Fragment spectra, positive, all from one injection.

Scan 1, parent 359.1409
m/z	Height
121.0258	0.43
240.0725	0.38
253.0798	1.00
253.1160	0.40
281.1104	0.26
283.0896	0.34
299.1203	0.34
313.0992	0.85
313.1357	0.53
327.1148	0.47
Unknown. tR 175 s.

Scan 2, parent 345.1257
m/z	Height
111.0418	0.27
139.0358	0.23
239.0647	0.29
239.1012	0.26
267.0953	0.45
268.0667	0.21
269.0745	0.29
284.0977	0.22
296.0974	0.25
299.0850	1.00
Unknown. tR 175 s.

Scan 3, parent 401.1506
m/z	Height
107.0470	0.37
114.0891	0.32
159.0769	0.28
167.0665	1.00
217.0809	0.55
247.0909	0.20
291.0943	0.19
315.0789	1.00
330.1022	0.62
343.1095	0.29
Small ions: 159.0769 C6H11N2O3+. tR 176 s.

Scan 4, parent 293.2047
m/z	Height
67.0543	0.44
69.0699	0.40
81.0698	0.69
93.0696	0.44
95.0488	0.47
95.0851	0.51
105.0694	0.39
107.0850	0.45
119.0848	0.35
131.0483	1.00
Small ions: 95.0851 C7H11+, 93.0696 C7H9+, 81.0698 C6H9+, 69.0699 C5H9+, 67.0543 C5H7+. tR 176 s.

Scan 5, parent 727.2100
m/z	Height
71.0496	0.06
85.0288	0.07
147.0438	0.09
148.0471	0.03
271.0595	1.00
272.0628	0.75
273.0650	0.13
Small ions: 85.0288 C4H5O2+, 71.0496 C4H7O+. tR 183 s.

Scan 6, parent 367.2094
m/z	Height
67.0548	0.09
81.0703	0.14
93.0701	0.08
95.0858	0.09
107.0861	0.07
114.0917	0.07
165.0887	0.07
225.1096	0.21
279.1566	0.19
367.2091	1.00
Small ions: 114.0917 C6H12NO+, 107.0861 C8H11+, 95.0858 C7H11+, 93.0701 C7H9+, 81.0703 C6H9+, 67.0548 C5H7+. tR 183 s.

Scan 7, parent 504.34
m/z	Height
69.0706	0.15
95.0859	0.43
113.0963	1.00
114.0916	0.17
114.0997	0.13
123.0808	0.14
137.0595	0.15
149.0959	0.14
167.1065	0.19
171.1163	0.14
Small ions: 123.0808 C8H11O+, 114.0916 C6H12NO+, 113.0963 C7H13O+, 95.0859 C7H11+, 69.0706 C5H9+. tR 185 s.

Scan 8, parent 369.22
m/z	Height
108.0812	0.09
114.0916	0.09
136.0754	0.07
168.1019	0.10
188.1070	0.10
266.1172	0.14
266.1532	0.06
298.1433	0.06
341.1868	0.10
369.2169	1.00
Small ions: 114.0916 C6H12NO+, 108.0812 C7H10N+. tR 186 s.

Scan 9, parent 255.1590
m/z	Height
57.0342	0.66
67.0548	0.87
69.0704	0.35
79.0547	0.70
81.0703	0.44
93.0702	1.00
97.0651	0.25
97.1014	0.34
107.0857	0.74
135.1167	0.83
Small ions: 107.0857 C8H11+, 97.1014 C7H13+, 97.0651 C6H9O+, 93.0702 C7H9+, 81.0703 C6H9+, 79.0547 C6H7+, 69.0704 C5H9+, 67.0548 C5H7+, 57.0342 C3H5O+. tR 188 s.

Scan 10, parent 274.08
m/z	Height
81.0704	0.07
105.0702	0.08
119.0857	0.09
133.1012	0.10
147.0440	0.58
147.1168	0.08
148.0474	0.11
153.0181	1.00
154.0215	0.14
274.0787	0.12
Small ions: 81.0704 C6H9+. tR 189 s.

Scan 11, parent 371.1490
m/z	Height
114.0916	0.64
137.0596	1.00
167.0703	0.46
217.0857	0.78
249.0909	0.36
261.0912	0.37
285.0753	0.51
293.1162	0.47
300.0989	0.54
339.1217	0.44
Small ions: 114.0916 C6H12NO+. tR 189 s.

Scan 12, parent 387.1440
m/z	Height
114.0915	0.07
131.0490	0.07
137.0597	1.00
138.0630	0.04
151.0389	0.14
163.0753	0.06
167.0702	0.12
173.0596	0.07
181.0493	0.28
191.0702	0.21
Small ions: 114.0915 C6H12NO+. tR 190 s.

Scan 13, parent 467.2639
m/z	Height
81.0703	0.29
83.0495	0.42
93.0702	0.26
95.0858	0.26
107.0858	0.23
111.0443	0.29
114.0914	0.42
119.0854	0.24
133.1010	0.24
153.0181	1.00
Small ions: 119.0854 C9H11+, 114.0914 C6H12NO+, 111.0443 C6H7O2+, 107.0858 C8H11+, 95.0858 C7H11+, 93.0702 C7H9+, 83.0495 C5H7O+, 81.0703 C6H9+. tR 190 s.

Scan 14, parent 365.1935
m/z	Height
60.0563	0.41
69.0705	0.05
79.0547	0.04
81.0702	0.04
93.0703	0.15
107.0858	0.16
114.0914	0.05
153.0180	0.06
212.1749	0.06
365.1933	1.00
Small ions: 114.0914 C6H12NO+, 107.0858 C8H11+, 93.0703 C7H9+, 81.0702 C6H9+, 79.0547 C6H7+, 69.0705 C5H9+. tR 191 s.

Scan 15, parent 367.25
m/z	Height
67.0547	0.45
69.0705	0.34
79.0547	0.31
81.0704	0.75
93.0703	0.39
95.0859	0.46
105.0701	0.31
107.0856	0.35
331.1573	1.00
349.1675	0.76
Small ions: 107.0856 C8H11+, 105.0701 C8H9+, 95.0859 C7H11+, 93.0703 C7H9+, 81.0704 C6H9+, 79.0547 C6H7+, 69.0705 C5H9+, 67.0547 C5H7+. tR 191 s.

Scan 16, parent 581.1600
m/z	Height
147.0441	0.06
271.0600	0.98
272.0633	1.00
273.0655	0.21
Not annotated. tR 194 s.

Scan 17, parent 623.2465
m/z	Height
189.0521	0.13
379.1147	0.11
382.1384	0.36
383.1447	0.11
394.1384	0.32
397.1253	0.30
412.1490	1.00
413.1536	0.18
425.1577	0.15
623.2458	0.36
No confident match or formula. tR 195 s.

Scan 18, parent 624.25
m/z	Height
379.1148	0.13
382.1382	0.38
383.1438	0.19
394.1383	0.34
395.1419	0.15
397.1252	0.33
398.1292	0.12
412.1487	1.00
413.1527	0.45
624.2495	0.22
Tentatively Berbikonol, COc1ccc(C(O)C(CO)Oc2c(OC)cc(C3Oc4c(OC)cc(CCCO)cc4C3CO)cc2OC)cc1OC or a related isomer (C32H40O11, [M+Na]+). Likely class: 2-arylbenzofuran flavonoids. The selected precursor is its M+1 isotope peak. tR 195 s.

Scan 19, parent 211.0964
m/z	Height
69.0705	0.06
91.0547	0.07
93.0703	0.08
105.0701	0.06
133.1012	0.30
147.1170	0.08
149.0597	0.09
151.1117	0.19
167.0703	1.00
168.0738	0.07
Small ions: 151.1117 C10H15O+, 105.0701 C8H9+, 93.0703 C7H9+, 91.0547 C7H7+, 69.0705 C5H9+. tR 196 s.

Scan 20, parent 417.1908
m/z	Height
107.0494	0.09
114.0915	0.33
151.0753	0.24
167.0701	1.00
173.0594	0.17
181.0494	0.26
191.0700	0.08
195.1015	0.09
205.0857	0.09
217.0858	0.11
Small ions: 114.0915 C6H12NO+, 107.0494 C7H7O+. tR 196 s.

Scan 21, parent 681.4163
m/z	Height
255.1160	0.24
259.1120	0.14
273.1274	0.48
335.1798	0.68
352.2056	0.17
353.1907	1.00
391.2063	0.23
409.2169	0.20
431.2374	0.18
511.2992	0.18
Not annotated. tR 200 s.

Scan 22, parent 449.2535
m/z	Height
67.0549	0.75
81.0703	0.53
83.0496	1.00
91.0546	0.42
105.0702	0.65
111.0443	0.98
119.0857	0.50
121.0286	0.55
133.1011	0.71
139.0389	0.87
Small ions: 119.0857 C9H11+, 111.0443 C6H7O2+, 105.0702 C8H9+, 91.0546 C7H7+, 83.0496 C5H7O+, 81.0703 C6H9+, 67.0549 C5H7+. tR 203 s.

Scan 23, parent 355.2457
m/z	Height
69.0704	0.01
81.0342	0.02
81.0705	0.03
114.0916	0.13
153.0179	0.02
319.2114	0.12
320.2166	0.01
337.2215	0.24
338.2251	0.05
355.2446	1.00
Small ions: 114.0916 C6H12NO+, 81.0705 C6H9+, 81.0342 C5H5O+. tR 207 s.

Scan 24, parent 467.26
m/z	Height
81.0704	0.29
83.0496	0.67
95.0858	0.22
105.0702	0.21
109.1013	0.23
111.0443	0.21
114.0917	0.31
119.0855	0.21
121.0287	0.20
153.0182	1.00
Small ions: 119.0855 C9H11+, 114.0917 C6H12NO+, 111.0443 C6H7O2+, 109.1013 C8H13+, 105.0702 C8H9+, 95.0858 C7H11+, 83.0496 C5H7O+, 81.0704 C6H9+. tR 211 s.

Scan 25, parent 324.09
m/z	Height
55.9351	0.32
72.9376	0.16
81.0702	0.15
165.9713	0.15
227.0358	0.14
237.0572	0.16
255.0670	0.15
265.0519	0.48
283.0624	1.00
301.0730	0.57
Likely iron adduct ion: FeC14H22NO4+. tR 211 s.

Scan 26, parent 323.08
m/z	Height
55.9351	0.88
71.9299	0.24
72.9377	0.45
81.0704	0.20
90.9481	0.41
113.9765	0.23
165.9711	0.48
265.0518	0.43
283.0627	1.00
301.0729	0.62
Small ions: 81.0704 C6H9+. tR 211 s.

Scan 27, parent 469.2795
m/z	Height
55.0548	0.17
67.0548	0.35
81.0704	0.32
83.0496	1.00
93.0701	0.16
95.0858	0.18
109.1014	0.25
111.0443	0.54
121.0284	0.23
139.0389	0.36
Small ions: 111.0443 C6H7O2+, 109.1014 C8H13+, 95.0858 C7H11+, 93.0701 C7H9+, 83.0496 C5H7O+, 81.0704 C6H9+, 67.0548 C5H7+, 55.0548 C4H7+. tR 212 s.

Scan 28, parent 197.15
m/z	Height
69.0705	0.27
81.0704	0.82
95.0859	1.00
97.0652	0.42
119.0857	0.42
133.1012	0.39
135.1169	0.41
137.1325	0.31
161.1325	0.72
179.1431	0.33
Not annotated. tR 214 s.

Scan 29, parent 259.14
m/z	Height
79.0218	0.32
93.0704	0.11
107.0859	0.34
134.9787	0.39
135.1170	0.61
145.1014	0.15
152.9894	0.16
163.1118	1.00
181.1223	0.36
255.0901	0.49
Small ions: 163.1118 C11H15O+, 145.1014 C11H13+. tR 221 s.

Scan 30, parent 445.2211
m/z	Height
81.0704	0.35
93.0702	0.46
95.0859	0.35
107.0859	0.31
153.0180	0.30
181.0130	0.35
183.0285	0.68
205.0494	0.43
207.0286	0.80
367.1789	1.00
Small ions: 107.0859 C8H11+, 95.0859 C7H11+, 93.0702 C7H9+, 81.0704 C6H9+. tR 223 s.

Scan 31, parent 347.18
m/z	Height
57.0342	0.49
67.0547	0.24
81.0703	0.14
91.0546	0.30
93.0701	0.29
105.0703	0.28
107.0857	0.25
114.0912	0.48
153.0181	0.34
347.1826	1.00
Small ions: 107.0857 C8H11+, 105.0703 C8H9+, 93.0701 C7H9+, 91.0546 C7H7+, 81.0703 C6H9+, 67.0547 C5H7+, 57.0342 C3H5O+. tR 228 s.

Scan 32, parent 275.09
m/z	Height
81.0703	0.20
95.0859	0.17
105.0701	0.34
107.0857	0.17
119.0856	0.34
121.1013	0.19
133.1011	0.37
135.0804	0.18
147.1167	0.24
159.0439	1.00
Small ions: 135.0804 C9H11O+, 119.0856 C9H11+, 107.0857 C8H11+, 105.0701 C8H9+, 95.0859 C7H11+, 81.0703 C6H9+. tR 228 s.

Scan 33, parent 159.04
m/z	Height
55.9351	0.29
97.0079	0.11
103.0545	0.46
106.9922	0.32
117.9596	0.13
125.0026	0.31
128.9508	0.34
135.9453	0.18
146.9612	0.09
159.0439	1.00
Small ions: 103.0545 C8H7+. tR 229 s.

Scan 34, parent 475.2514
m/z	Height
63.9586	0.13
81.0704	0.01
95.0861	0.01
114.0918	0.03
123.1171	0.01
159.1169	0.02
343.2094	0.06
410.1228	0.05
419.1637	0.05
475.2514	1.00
Small ions: 159.1169 C12H15+, 123.1171 C9H15+, 114.0918 C6H12NO+, 95.0861 C7H11+, 81.0704 C6H9+. tR 230 s.

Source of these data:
Sample origin: Euphorbiaceae
MS platform: Q-Exactive Plus
Preparation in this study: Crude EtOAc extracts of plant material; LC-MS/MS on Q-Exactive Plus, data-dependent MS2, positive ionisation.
Extract: ethyl acetate
Method: Q-Exactive Plus, ddMS2, positive mode
Setting: New Caledonia
Material: plant crude extract
Dataset: New Caledonian Euphorbiaceae part2
MassIVE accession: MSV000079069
